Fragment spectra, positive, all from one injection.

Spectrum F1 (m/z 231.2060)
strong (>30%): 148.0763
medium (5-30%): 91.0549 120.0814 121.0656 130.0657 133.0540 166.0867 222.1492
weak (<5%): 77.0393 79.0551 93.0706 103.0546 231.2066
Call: Unknown.

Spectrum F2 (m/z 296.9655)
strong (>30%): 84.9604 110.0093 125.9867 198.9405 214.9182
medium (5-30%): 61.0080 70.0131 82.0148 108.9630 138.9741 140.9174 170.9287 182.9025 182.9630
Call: Reads as inorganic or metal-containing ion. Confidence 0.65.

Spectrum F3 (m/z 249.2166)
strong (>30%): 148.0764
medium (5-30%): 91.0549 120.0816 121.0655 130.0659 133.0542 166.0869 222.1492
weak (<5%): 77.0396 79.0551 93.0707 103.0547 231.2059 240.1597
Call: Unknown.

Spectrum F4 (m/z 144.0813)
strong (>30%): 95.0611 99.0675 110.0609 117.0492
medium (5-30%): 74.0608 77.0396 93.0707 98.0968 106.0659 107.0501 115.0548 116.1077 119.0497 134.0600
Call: Best ion formula, uncertain: C10H10N+. Some main peaks are unassigned, so the spectrum may be mixed.

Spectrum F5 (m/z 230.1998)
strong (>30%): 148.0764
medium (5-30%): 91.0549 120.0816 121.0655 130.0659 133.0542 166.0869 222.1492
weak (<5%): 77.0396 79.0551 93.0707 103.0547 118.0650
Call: Unknown.

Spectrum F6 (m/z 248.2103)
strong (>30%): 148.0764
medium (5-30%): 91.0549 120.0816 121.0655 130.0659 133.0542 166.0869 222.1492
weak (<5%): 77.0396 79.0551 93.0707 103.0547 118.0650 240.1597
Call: No annotation.

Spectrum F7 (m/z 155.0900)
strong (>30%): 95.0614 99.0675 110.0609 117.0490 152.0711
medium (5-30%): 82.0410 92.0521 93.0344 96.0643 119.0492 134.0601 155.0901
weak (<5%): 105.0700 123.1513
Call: No confident match or formula.

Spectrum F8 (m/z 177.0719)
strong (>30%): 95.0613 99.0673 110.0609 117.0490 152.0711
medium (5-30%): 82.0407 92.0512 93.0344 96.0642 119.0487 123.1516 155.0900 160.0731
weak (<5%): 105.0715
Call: No annotation.

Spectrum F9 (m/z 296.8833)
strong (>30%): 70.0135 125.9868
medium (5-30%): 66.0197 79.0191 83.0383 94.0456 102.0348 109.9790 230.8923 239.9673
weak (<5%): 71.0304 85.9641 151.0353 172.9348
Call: By mass alone: 79.0191 C5H3O+.

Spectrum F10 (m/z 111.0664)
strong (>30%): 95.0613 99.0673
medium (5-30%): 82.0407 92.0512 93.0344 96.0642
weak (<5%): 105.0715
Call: Best ion formula, uncertain: C4H7N4+. Some main peaks are unassigned, so the spectrum may be mixed.

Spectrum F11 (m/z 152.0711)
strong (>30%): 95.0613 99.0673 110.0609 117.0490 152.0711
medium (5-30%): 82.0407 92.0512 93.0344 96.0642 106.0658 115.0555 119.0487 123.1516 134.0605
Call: Ion C8H10NO2+, likely [M+H]+ of C8H9NO2; structure open. Some main peaks are unassigned, so the spectrum may be mixed.

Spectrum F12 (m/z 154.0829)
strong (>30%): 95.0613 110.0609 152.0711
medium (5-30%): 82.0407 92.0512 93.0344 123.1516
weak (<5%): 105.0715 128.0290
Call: No confident match or formula.

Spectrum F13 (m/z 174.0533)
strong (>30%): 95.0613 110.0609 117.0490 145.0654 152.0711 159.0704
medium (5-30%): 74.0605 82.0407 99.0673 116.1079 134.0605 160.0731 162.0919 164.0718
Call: Best ion formula, uncertain: C8H9NNaO2+. Some main peaks are unassigned, so the spectrum may be mixed.

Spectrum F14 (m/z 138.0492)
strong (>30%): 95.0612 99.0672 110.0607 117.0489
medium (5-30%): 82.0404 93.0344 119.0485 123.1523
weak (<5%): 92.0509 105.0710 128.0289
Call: Not annotated.

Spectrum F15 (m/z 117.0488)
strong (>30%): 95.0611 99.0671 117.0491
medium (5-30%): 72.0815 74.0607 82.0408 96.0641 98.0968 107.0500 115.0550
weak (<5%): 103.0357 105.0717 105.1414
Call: Unknown.
